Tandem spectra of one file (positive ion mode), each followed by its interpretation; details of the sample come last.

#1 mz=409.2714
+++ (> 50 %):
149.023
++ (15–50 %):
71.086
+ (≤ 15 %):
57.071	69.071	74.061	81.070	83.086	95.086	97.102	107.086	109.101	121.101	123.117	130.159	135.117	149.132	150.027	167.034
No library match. No confident formula. Small ions: 95.086 C7H11+, 81.070 C6H9+, 71.086 C5H11+, 57.071 C4H9+. Eluted at 56.9 min.

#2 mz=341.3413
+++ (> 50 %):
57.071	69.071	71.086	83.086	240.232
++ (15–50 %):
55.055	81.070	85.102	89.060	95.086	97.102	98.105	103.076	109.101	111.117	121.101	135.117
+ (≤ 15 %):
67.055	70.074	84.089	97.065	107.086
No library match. No confident formula. Small ions: 85.102 C6H13+, 83.086 C6H11+, 71.086 C5H11+, 69.071 C5H9+, 57.071 C4H9+. Eluted at 56.9 min.

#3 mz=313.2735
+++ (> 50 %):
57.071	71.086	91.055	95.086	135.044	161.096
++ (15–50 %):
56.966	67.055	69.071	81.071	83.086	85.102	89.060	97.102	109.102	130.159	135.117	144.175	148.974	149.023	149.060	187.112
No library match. No confident formula. Small ions: 95.086 C7H11+, 91.055 C7H7+, 83.086 C6H11+, 71.086 C5H11+, 57.071 C4H9+. Eluted at 56.8 min.

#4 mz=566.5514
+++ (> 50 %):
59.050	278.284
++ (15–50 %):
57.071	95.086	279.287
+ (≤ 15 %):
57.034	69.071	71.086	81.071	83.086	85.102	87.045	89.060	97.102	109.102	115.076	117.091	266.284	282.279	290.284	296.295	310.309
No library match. No confident formula. Small ions: 95.086 C7H11+, 87.045 C4H7O2+, 81.071 C6H9+, 59.050 C3H7O+, 57.071 C4H9+. Eluted at 57.1 min.

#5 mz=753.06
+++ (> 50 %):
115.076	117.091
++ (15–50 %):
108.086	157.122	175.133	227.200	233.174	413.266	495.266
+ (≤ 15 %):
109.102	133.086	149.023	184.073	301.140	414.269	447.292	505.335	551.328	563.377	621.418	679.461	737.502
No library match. No confident formula. Small ions: 117.091 C6H13O2+, 115.076 C6H11O2+, 109.102 C8H13+. Eluted at 57.1 min.

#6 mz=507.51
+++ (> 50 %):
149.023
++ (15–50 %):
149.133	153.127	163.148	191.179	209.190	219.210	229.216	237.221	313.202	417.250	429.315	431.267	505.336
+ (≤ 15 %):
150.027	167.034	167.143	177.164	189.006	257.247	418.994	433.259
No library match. No confident formula. Small ions: 167.143 C11H19O+, 149.133 C11H17+. Eluted at 57.1 min.

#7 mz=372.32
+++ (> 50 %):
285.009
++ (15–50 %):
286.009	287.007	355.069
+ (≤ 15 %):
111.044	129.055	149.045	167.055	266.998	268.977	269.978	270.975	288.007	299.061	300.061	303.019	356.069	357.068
Likely siloxane background ion. Confidence 0.95. Eluted at 57.0 min.

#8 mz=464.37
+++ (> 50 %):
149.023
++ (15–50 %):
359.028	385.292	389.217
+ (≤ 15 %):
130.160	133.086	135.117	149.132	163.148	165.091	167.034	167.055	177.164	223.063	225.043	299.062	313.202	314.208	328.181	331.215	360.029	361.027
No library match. No confident formula. Small ions: 135.117 C10H15+, 130.160 C8H20N+. Eluted at 57.0 min.

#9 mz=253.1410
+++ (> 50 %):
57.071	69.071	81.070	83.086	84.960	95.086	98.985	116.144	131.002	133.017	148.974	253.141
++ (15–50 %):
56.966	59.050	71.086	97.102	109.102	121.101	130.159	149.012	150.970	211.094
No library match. No confident formula. Small ions: 95.086 C7H11+, 83.086 C6H11+, 81.070 C6H9+, 69.071 C5H9+, 57.071 C4H9+. Eluted at 56.8 min.

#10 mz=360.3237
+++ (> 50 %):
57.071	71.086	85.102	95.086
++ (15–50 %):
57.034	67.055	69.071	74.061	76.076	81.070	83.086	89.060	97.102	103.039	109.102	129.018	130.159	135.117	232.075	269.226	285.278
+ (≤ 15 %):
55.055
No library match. No confident formula. Small ions: 95.086 C7H11+, 85.102 C6H13+, 81.070 C6H9+, 71.086 C5H11+, 57.071 C4H9+. Eluted at 57.1 min.

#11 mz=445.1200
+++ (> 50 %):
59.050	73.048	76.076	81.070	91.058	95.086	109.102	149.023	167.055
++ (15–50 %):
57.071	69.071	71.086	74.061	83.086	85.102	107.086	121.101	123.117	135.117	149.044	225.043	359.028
Likely siloxane background ion. This scan alone may not settle the call. Confidence 0.93. Eluted at 57.1 min.

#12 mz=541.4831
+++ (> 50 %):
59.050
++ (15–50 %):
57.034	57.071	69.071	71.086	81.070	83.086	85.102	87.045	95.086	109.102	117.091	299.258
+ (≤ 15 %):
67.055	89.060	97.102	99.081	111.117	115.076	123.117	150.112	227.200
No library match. No confident formula. Small ions: 95.086 C7H11+, 81.070 C6H9+, 71.086 C5H11+, 59.050 C3H7O+, 57.071 C4H9+. Eluted at 56.9 min.

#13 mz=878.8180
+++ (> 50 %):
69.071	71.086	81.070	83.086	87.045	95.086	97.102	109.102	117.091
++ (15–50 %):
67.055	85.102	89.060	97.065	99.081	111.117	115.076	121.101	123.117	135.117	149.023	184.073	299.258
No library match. No confident formula. Small ions: 97.102 C7H13+, 95.086 C7H11+, 83.086 C6H11+, 81.070 C6H9+, 69.071 C5H9+. Eluted at 57.0 min.

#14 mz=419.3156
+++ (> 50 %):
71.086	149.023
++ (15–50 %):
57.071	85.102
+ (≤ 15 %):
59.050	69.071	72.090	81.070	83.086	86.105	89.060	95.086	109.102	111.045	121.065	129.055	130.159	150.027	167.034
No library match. No confident formula. Small ions: 89.060 C4H9O2+, 85.102 C6H13+, 71.086 C5H11+, 57.071 C4H9+. Eluted at 57.1 min.

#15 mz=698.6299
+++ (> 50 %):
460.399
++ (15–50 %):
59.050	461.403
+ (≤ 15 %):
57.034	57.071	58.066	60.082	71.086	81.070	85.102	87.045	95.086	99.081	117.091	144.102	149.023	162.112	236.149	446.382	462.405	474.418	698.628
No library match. No confident formula. Small ions: 117.091 C6H13O2+, 87.045 C4H7O2+, 59.050 C3H7O+, 58.066 C3H8N+, 57.034 C3H5O+. Eluted at 57.1 min.

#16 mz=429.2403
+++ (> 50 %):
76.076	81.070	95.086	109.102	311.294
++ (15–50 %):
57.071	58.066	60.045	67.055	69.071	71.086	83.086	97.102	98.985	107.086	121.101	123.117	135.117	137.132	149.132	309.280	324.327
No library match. No confident formula. Small ions: 109.102 C8H13+, 95.086 C7H11+, 81.070 C6H9+, 76.076 C3H10NO+, 69.071 C5H9+. Eluted at 57.0 min.

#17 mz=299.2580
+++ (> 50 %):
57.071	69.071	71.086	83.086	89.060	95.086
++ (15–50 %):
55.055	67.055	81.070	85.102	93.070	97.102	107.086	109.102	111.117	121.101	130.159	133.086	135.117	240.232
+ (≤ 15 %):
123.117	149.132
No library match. No confident formula. Small ions: 95.086 C7H11+, 89.060 C4H9O2+, 71.086 C5H11+, 69.071 C5H9+, 57.071 C4H9+. Eluted at 57.0 min.

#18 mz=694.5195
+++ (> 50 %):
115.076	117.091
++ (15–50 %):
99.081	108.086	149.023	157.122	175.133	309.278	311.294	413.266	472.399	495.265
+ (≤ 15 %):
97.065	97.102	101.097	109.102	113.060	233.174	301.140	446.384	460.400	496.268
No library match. No confident formula. Small ions: 117.091 C6H13O2+, 115.076 C6H11O2+, 109.102 C8H13+, 99.081 C6H11O+, 97.065 C6H9O+. Eluted at 57.1 min.

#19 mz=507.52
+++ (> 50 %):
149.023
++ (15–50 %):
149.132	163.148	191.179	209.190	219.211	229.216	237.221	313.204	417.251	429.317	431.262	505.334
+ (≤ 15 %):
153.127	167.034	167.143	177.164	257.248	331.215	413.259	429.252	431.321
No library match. No confident formula. Eluted at 56.9 min.

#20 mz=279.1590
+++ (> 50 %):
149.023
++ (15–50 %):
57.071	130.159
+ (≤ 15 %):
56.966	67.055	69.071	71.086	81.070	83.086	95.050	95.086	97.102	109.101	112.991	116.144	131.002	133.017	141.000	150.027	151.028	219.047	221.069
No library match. No confident formula. Small ions: 130.159 C8H20N+, 116.144 C7H18N+, 95.086 C7H11+, 81.070 C6H9+, 57.071 C4H9+. Eluted at 57.0 min.

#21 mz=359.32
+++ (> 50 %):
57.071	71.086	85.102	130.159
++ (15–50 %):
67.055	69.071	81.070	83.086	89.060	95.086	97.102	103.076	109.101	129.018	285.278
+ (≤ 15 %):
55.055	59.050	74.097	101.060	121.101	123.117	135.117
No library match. No confident formula. Small ions: 130.159 C8H20N+, 95.086 C7H11+, 85.102 C6H13+, 71.086 C5H11+, 57.071 C4H9+. Eluted at 57.1 min.

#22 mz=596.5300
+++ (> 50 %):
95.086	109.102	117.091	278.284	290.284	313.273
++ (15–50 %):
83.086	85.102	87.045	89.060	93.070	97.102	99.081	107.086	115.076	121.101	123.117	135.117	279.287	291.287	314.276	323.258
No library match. No confident formula. Small ions: 117.091 C6H13O2+, 109.102 C8H13+, 95.086 C7H11+, 87.045 C4H7O2+, 83.086 C6H11+. Eluted at 56.9 min.

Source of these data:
Source: Theonella swinhoei
Acquired on: Q Exactive
Preparation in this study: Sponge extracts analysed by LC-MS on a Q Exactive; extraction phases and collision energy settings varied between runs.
Title: Theonella swinhoei (white chemotype)
Repository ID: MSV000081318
